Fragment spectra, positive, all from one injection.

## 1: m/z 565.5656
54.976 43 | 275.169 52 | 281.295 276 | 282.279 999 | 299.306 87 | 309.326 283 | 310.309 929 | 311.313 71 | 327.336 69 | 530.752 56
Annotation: Likely N-[2-(hexadecanoylamino)ethyl]octadecanamide, CCCCCCCCCCCCCCCCCC(=O)NCCNC(=O)CCCCCCCCCCCCCCC or a close isomer (C36H72N2O2, [M+H]+). Class: Fatty Acyls. Retention 11.7 min.
Annotated peaks: 281.295: C18H37N2+ | 282.279: C18H36NO+ | 299.306: C18H39N2O+ | 309.326: C20H41N2+ | 327.336: C20H43N2O+
Possible structures for C36H72N2O2 [M+H]+ (probability): 0.73 N-[2-(hexadecanoylamino)ethyl]octadecanamide, CCCCCCCCCCCCCCCCCC(=O)NCCNC(=O)CCCCCCCCCCCCCCC | 0.27 other

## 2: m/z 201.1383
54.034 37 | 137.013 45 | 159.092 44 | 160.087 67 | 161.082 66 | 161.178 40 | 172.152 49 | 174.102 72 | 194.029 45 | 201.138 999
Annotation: The ion is C13H17N2+. This scan alone may not settle the call. Retention 11.7 min.

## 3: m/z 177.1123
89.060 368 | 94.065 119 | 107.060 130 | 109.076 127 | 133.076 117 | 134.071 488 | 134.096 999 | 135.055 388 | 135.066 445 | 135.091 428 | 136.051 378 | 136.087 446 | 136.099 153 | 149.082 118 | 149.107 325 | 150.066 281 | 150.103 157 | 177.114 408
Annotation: Best ion formula, uncertain: C8H17O4+. This spectrum alone may not be enough to confirm it. Retention 11.7 min.

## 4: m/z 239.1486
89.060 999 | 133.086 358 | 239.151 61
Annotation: [M+H]+ of C10H22O6; best candidate, uncertain: pentaethylene glycol, OCCOCCOCCOCCOCCO. This scan alone may not settle the call. Retention 11.7 min.
Annotated peaks: 89.060: C4H9O2+ (loss of C6H14O4) | 133.086: C6H13O3+ (loss of C4H10O3) | 239.151: precursor
Possible structures for C10H22O6 [M+H]+ (probability): 0.53 pentaethylene glycol, OCCOCCOCCOCCOCCO | 0.47 other

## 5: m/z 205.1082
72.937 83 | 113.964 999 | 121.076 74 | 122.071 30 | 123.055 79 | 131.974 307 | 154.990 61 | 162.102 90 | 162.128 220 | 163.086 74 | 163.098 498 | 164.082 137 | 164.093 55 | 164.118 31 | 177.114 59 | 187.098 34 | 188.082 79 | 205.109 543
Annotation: The ion is C10H13N4O+. This ion alone may not settle the call. Retention 11.7 min.

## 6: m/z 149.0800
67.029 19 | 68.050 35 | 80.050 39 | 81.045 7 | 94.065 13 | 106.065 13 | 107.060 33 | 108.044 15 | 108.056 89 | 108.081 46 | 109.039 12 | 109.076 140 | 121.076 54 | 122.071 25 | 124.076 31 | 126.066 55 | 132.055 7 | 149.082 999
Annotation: By mass alone: 132.055 C7H6N3+, 122.071 C6H8N3+, 81.045 C4H5N2+, 80.050 C5H6N+, 68.050 C4H6N+, 67.029 C3H3N2+. Retention 11.7 min.

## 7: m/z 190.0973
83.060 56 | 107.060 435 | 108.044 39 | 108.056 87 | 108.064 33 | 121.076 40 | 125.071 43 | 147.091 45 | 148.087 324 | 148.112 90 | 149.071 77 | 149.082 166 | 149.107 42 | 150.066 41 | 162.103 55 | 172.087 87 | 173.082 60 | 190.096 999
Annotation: Losses from the precursor: H2O to 172.087, CO to 162.103, C2H2O to 148.087, HNCO to 147.091. By mass alone: 162.103 C9H12N3+, 149.082 C7H9N4+, 148.087 C8H10N3+, 147.091 C9H11N2+, 121.076 C7H9N2+, 108.056 C5H6N3+, 108.044 C6H6NO+, 107.060 C6H7N2+, 83.060 C4H7N2+. Retention 11.7 min.

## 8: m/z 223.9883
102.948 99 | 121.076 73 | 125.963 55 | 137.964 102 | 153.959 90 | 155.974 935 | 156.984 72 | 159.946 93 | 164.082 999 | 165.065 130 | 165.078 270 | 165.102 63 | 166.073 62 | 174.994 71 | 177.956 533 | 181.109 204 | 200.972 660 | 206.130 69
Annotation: Reads as inorganic or metal-containing ion. Retention 11.8 min.

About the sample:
Organism or sample type: Rattus
Mass spectrometer: Q Exactive
Preparation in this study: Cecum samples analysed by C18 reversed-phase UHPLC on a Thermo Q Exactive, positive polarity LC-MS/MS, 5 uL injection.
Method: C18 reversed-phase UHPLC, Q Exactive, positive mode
Material: cecum
Study: SEED - Rat Cecum
Accession: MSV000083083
